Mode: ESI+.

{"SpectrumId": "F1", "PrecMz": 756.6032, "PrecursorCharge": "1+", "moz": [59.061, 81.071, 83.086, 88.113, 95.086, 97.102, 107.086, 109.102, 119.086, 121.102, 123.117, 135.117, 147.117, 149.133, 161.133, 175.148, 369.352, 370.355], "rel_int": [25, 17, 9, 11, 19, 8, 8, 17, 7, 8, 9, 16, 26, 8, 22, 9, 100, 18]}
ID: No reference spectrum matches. Formula: undetermined. Fragments with one fitting formula: 161.133 C12H17+, 147.117 C11H15+, 109.102 C8H13+, 95.086 C7H11+, 59.061 C2H7N2+. RT = 738 s

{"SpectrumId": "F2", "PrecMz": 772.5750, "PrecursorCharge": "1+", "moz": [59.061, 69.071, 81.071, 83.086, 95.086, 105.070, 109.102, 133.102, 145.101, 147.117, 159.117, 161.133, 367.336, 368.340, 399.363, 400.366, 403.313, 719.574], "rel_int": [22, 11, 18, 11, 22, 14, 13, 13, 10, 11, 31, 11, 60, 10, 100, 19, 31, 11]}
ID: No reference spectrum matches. Formula: undetermined. Fragments with one fitting formula: 159.117 C12H15+, 105.070 C8H9+, 95.086 C7H11+, 81.071 C6H9+, 59.061 C2H7N2+. RT = 738 s

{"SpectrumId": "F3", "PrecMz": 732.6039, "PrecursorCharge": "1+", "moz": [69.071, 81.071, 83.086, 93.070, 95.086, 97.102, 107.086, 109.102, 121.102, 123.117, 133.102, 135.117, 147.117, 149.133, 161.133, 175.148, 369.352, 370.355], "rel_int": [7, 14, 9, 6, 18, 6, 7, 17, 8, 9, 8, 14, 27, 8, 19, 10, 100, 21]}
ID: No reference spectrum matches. Formula: undetermined. Fragments with one fitting formula: 161.133 C12H17+, 147.117 C11H15+, 109.102 C8H13+, 95.086 C7H11+, 81.071 C6H9+. RT = 739 s

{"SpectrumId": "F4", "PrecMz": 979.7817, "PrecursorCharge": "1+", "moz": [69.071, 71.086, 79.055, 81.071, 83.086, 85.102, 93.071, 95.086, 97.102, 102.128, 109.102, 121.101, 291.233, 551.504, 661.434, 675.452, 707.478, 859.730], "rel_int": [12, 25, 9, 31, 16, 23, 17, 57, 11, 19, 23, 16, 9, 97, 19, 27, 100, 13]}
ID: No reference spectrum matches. Formula: undetermined. Fragments with one fitting formula: 109.102 C8H13+, 95.086 C7H11+, 85.102 C6H13+, 81.071 C6H9+, 71.086 C5H11+. RT = 739 s

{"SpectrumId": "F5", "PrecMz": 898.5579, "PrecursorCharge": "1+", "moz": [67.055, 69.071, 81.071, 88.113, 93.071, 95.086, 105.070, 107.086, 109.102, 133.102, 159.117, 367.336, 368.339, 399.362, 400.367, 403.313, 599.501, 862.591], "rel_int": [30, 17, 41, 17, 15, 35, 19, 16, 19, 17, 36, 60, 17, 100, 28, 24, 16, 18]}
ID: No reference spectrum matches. Formula: undetermined. Fragments with one fitting formula: 159.117 C12H15+, 109.102 C8H13+, 95.086 C7H11+, 81.071 C6H9+, 67.055 C5H7+. RT = 739 s

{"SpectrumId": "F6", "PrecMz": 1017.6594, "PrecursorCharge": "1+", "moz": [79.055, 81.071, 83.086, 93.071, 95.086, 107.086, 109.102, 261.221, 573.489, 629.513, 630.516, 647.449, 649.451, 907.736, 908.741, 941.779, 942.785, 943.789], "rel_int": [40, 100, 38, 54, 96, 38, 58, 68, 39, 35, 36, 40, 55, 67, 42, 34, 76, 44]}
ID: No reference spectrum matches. Formula: undetermined. Fragments with one fitting formula: 109.102 C8H13+, 95.086 C7H11+, 93.071 C7H9+, 81.071 C6H9+, 79.055 C6H7+. RT = 739 s

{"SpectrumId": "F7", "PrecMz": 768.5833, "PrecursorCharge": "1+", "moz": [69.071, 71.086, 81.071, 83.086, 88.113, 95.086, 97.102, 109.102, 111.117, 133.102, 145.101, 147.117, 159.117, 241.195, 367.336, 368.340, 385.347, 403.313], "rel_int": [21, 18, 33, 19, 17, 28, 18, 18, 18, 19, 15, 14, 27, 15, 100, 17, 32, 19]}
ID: Best ion formula, uncertain: C40H82NO12+. This spectrum alone may not be enough to confirm it. RT = 740 s.
Structure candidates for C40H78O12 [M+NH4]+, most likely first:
- CCCCCCCCCCCC(=O)OCCOCCOCCOCCOCCOCCOCCOCCOCCOC(=O)CCCCCCCCC: 0.23
- not listed: 0.77

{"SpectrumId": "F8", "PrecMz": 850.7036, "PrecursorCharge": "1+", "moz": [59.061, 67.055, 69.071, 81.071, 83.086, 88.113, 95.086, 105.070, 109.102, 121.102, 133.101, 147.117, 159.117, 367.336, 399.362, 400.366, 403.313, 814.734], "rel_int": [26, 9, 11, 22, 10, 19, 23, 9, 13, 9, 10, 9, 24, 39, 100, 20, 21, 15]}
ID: Best ion formula, uncertain: C53H94NaO6+. RT = 740 s

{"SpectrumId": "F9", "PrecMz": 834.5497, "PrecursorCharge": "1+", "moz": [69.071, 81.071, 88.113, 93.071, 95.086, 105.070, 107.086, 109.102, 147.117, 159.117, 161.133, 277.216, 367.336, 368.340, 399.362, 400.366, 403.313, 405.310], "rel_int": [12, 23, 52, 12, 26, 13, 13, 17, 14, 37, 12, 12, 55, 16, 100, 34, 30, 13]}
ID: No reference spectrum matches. Formula: undetermined. Fragments with one fitting formula: 159.117 C12H15+, 109.102 C8H13+, 95.086 C7H11+, 88.113 C5H14N+, 81.071 C6H9+. RT = 741 s

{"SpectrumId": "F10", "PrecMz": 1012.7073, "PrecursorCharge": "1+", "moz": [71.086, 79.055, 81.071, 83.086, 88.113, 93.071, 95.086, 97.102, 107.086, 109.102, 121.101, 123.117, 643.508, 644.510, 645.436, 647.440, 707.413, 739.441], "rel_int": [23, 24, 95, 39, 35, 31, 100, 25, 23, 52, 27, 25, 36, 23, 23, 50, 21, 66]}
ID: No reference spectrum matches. Formula: undetermined. Fragments with one fitting formula: 109.102 C8H13+, 95.086 C7H11+, 88.113 C5H14N+, 83.086 C6H11+, 81.071 C6H9+. RT = 741 s

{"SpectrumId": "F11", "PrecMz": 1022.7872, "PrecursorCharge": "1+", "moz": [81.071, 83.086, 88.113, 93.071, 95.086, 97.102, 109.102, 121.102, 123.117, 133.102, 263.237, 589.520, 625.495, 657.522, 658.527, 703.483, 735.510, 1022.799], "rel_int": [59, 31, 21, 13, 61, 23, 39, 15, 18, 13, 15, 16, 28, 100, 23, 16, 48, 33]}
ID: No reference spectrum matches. Formula: undetermined. Fragments with one fitting formula: 109.102 C8H13+, 97.102 C7H13+, 95.086 C7H11+, 83.086 C6H11+, 81.071 C6H9+. RT = 742 s

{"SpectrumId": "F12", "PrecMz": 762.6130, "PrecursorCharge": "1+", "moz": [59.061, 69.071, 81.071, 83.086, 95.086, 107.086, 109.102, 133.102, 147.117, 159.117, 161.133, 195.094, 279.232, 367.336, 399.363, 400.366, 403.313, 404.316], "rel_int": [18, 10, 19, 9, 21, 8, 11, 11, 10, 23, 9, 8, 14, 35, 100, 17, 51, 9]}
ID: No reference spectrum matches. Formula: undetermined. Fragments with one fitting formula: 159.117 C12H15+, 109.102 C8H13+, 95.086 C7H11+, 81.071 C6H9+, 59.061 C2H7N2+. RT = 742 s

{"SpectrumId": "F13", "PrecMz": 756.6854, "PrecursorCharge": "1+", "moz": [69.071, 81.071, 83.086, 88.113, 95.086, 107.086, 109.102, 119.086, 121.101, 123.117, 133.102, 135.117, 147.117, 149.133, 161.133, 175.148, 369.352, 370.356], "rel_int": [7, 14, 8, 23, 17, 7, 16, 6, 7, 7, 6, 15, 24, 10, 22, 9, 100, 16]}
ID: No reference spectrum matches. Candidate ion formulas, none certain: C49H90NO4+, score 0.70. Under C49H90NO4+: assigned ions: 369.352 C27H45+, 161.133 C12H17+, 147.117 C11H15+, 95.086 C7H11+. RT = 743 s

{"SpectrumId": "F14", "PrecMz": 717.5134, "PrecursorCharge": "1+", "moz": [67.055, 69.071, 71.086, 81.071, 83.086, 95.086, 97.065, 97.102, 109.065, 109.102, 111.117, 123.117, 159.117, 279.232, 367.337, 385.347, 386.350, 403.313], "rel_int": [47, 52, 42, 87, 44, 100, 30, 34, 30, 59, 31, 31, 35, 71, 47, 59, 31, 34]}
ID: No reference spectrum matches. Formula: undetermined. Fragments with one fitting formula: 109.102 C8H13+, 95.086 C7H11+, 81.071 C6H9+, 69.071 C5H9+, 67.055 C5H7+. RT = 743 s

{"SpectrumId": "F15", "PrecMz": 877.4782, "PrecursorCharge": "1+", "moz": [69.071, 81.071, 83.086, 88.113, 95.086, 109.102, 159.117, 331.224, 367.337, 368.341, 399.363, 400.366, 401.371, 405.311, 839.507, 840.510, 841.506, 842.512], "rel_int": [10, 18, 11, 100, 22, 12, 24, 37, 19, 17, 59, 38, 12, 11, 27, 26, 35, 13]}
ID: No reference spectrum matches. Formula: undetermined. Precursor loses HCl to 841.506. Fragments with one fitting formula: 159.117 C12H15+, 109.102 C8H13+, 95.086 C7H11+, 88.113 C5H14N+, 81.071 C6H9+. RT = 743 s

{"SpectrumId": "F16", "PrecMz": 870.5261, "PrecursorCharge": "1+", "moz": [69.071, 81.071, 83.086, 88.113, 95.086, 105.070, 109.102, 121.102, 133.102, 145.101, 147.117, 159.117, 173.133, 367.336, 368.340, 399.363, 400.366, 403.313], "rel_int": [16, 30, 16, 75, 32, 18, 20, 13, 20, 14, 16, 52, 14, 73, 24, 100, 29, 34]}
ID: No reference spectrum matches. Formula: undetermined. Fragments with one fitting formula: 159.117 C12H15+, 133.102 C10H13+, 95.086 C7H11+, 88.113 C5H14N+, 81.071 C6H9+. RT = 744 s

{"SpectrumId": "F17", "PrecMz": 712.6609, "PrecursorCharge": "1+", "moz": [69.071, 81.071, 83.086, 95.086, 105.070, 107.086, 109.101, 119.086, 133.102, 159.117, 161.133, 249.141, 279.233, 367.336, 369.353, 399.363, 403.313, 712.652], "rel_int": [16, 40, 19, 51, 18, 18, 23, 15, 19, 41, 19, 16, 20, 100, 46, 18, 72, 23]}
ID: Fragment formulas: 369.353 C27H45+, 367.336 C27H43+, 159.117 C12H15+, 109.101 C8H13+, 95.086 C7H11+, 81.071 C6H9+. A weak lead: CE 20:1;O, C47H82O3, [M+NH4]+. RT = 744 s

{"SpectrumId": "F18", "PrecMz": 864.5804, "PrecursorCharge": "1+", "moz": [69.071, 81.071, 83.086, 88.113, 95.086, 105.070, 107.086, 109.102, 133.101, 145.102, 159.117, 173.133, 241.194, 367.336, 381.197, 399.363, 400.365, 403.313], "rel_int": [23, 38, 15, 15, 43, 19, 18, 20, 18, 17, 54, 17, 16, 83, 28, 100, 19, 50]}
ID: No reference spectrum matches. Formula: undetermined. Fragments with one fitting formula: 159.117 C12H15+, 109.102 C8H13+, 95.086 C7H11+, 81.071 C6H9+, 69.071 C5H9+. RT = 744 s

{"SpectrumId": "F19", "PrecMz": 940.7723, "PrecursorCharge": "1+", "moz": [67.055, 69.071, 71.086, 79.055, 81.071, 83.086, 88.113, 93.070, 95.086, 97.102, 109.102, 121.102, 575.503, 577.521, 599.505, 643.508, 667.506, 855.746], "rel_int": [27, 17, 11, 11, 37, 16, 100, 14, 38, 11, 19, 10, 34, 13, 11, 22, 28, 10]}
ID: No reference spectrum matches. Formula: undetermined. Fragments with one fitting formula: 109.102 C8H13+, 95.086 C7H11+, 88.113 C5H14N+, 81.071 C6H9+, 67.055 C5H7+. RT = 747 s

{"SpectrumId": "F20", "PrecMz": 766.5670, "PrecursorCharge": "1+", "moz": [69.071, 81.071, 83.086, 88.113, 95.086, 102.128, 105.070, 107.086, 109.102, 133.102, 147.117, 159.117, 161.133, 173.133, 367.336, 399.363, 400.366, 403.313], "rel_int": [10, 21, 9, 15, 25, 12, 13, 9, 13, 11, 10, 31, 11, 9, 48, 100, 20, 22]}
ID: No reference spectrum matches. Formula: undetermined. Fragments with one fitting formula: 159.117 C12H15+, 109.102 C8H13+, 95.086 C7H11+, 88.113 C5H14N+, 81.071 C6H9+. RT = 747 s

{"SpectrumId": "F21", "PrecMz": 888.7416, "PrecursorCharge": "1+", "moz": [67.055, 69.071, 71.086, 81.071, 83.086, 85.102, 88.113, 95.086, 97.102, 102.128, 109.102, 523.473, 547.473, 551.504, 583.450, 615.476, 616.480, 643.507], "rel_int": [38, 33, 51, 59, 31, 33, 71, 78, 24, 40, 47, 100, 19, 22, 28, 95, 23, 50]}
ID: Best ion formula, uncertain: C58H98NO5+. This ion alone may not settle the call. RT = 747 s

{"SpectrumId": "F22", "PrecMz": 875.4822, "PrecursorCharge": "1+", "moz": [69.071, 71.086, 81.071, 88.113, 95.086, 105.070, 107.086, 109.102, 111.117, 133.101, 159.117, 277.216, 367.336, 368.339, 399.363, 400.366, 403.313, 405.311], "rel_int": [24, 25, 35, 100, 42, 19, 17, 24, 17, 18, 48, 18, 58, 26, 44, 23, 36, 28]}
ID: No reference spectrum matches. Formula: undetermined. Fragments with one fitting formula: 159.117 C12H15+, 95.086 C7H11+, 88.113 C5H14N+, 81.071 C6H9+, 71.086 C5H11+. RT = 747 s

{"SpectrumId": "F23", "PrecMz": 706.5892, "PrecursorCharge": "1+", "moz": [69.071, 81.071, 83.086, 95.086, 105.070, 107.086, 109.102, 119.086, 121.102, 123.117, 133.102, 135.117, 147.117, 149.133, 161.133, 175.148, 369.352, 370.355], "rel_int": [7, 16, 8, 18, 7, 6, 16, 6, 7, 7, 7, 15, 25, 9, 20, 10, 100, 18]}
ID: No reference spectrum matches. Formula: undetermined. Fragments with one fitting formula: 161.133 C12H17+, 147.117 C11H15+, 109.102 C8H13+, 95.086 C7H11+, 81.071 C6H9+. RT = 748 s

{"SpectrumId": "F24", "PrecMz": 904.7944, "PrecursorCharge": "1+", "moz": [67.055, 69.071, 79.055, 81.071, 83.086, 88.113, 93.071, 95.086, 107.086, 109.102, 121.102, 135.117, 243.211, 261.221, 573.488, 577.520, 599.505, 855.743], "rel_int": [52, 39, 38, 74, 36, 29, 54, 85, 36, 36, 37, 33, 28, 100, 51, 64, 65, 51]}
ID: Main product ions: 577.520 C37H69O4+, 261.221 C18H29O+, 95.086 C7H11+, 81.071 C6H9+. Best ion formula, uncertain: C56H106NO7+. RT = 748 s

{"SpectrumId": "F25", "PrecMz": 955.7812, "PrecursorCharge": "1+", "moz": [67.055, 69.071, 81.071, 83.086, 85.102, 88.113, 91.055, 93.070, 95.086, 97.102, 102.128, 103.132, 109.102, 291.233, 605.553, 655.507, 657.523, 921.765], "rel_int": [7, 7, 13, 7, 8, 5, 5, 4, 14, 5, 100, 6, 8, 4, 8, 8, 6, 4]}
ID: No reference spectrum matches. Formula: undetermined. Fragments with one fitting formula: 109.102 C8H13+, 102.128 C6H16N+, 95.086 C7H11+, 85.102 C6H13+, 81.071 C6H9+. RT = 748 s

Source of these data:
Source: Homo sapiens
Preparation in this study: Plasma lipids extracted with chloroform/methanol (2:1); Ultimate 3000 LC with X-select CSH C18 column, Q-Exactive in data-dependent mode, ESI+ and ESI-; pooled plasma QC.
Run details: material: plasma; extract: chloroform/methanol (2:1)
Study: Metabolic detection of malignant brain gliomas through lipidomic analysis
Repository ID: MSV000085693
